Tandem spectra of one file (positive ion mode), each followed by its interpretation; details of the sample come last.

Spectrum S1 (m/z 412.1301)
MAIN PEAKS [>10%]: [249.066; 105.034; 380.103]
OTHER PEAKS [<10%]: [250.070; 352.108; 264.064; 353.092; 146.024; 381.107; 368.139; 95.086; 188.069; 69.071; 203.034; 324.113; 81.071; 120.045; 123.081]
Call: Not annotated. Retention 39.3 min.

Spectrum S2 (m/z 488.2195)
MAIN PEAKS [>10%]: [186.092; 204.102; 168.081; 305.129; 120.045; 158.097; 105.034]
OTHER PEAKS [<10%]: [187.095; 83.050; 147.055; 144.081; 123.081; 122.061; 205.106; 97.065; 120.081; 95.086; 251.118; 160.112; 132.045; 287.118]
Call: By mass alone: 158.097 C11H12N+, 144.081 C10H10N+, 123.081 C8H11O+, 122.061 C7H8NO+. Retention 39.3 min.

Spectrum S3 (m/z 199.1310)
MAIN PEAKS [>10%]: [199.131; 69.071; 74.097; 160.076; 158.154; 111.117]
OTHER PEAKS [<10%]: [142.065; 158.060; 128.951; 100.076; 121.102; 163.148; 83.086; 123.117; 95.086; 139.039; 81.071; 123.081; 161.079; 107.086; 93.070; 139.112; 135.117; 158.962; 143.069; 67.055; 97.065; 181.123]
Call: By mass alone: 123.081 C8H11O+. Retention 39.3 min.

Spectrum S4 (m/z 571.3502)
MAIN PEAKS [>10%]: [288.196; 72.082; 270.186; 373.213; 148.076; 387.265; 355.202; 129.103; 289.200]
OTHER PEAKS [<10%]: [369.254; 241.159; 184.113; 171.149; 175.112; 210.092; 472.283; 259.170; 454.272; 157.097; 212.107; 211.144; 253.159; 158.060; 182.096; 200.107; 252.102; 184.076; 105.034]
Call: By mass alone: 171.149 C9H19N2O+, 157.097 C7H13N2O2+, 129.103 C6H13N2O+. Retention 39.4 min.

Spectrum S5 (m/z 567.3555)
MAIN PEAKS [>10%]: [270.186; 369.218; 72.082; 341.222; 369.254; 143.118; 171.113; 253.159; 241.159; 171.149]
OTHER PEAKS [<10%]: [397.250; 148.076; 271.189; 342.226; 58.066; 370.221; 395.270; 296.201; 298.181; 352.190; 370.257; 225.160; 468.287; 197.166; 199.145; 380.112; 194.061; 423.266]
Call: By mass alone: 171.149 C9H19N2O+, 171.113 C8H15N2O2+, 143.118 C7H15N2O+. Retention 39.4 min.

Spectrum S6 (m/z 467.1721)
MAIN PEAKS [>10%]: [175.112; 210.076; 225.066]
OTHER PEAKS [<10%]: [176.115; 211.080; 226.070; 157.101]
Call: Unassigned. Retention 39.4 min.

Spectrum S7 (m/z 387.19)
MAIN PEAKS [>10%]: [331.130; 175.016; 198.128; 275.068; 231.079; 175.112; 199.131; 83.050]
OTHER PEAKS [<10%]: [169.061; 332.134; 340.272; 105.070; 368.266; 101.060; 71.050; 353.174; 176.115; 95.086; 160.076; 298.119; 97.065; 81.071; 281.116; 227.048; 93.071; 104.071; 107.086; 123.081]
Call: By mass alone: 169.061 C7H9N2O3+, 105.070 C8H9+, 101.060 C5H9O2+. Retention 39.4 min.

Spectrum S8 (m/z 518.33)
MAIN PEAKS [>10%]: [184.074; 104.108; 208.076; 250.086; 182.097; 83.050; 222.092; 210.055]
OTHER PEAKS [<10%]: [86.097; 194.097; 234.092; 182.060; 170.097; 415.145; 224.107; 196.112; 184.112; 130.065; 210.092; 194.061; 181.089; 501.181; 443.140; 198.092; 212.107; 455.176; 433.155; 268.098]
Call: By mass alone: 170.097 C12H12N+, 130.065 C9H8N+, 104.108 C5H14NO+, 86.097 C5H12N+. Possible markers: 104.108 (choline). Retention 39.4 min.

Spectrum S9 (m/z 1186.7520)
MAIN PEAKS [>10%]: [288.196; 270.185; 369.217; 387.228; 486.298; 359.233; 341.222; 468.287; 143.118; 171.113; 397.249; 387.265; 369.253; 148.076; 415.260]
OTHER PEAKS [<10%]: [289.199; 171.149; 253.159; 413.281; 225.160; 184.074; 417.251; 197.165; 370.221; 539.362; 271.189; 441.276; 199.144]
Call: By mass alone: 171.149 C9H19N2O+, 171.113 C8H15N2O2+, 143.118 C7H15N2O+. Retention 39.4 min.

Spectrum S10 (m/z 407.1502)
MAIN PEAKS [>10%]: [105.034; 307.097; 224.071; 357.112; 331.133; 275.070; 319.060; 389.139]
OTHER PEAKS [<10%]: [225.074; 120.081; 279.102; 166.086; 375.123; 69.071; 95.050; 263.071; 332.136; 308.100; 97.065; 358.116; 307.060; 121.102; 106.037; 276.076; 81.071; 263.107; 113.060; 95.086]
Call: By mass alone: 120.081 C8H10N+, 95.050 C6H7O+. Retention 39.4 min.

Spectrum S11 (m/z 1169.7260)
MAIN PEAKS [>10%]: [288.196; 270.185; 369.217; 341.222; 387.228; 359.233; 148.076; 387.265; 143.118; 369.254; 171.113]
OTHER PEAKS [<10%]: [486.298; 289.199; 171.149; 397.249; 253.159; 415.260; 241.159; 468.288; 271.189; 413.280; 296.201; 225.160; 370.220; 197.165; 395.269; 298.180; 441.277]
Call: By mass alone: 171.149 C9H19N2O+, 171.113 C8H15N2O2+, 143.118 C7H15N2O+. Retention 39.4 min.

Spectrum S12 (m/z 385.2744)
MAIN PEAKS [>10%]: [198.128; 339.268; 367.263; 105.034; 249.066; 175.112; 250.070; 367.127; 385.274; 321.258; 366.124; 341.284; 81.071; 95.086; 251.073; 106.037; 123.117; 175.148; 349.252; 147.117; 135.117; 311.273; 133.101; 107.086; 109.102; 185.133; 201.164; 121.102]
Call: By mass alone: 147.117 C11H15+, 135.117 C10H15+, 133.101 C10H13+, 123.117 C9H15+, 121.102 C9H13+, 109.102 C8H13+, 107.086 C8H11+, 95.086 C7H11+. Retention 39.5 min.

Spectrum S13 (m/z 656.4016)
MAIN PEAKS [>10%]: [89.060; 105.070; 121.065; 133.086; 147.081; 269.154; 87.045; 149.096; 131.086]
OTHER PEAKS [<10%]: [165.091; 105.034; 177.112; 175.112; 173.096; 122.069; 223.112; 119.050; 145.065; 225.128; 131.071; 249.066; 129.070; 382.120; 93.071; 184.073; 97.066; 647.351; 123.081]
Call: By mass alone: 149.096 C10H13O+, 133.086 C6H13O3+, 131.086 C10H11+, 121.065 C8H9O+, 105.070 C8H9+, 89.060 C4H9O2+, 87.045 C4H7O2+. Possible markers: 133.086 (polyethylene glycol unit), 89.060 (polyethylene glycol unit). Retention 39.5 min.

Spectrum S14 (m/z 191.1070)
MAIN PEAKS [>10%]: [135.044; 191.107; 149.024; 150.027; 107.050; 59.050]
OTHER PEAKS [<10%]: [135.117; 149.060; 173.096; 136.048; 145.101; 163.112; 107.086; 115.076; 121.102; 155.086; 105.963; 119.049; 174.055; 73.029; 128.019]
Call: By mass alone: 135.117 C10H15+, 107.050 C7H7O+. Retention 39.5 min.

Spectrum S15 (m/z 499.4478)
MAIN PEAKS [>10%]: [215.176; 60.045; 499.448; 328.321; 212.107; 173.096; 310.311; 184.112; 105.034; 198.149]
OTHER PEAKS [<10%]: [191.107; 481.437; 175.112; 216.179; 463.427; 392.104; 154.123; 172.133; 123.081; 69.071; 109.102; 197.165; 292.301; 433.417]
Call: No annotation. Retention 39.5 min.

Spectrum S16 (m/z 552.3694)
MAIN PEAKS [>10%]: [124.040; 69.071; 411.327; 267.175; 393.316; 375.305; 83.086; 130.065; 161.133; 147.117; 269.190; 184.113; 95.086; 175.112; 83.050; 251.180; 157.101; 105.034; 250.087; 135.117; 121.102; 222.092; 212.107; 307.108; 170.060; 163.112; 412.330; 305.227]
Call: By mass alone: 163.112 C11H15O+, 161.133 C12H17+, 157.101 C12H13+, 147.117 C11H15+, 135.117 C10H15+, 130.065 C9H8N+, 124.040 C6H6NO2+, 121.102 C9H13+, 95.086 C7H11+. Possible markers: 130.065 (indole methylene). Retention 39.5 min.

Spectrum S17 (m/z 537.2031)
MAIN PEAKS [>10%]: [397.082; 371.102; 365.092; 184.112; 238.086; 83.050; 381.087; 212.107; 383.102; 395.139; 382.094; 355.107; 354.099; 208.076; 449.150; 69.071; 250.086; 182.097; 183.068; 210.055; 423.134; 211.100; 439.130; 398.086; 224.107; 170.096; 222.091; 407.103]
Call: By mass alone: 170.096 C12H12N+, 83.050 C5H7O+. Retention 39.5 min.

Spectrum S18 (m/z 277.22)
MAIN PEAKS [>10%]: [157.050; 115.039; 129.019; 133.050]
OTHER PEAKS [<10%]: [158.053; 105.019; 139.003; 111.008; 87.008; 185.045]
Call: Not annotated. Retention 39.5 min.

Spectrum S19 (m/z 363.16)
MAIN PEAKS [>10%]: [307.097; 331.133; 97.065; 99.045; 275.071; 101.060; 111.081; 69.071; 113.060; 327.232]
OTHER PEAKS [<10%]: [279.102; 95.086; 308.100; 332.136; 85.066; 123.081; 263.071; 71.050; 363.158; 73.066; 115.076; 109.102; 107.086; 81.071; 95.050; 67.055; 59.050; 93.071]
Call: By mass alone: 123.081 C8H11O+, 115.076 C6H11O2+, 113.060 C6H9O2+, 111.081 C7H11O+, 109.102 C8H13+, 107.086 C8H11+, 101.060 C5H9O2+, 99.045 C5H7O2+, 97.065 C6H9O+. Retention 39.5 min.

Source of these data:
Source: Aspergillus terreus
Instrument: Q Exactive
Title: FAC-MS A terreus
Repository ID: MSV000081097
